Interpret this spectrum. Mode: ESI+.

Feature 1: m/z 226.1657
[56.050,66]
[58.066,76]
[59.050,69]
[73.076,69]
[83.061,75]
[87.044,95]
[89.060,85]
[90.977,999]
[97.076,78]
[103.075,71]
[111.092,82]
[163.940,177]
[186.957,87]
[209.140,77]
Low-mass fragments fit 111.092 C6H11N2+, 97.076 C5H9N2+, 83.061 C4H7N2+, 73.076 C3H9N2+. RT = 66 s

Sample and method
Instrument: Q Exactive
Study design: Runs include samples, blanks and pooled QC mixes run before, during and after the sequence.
Method: start of sequence
Run type: pooled QC
Data set: Laboratory UC Berkeley Metabolomics
Tags: metabolomics, LC/MS
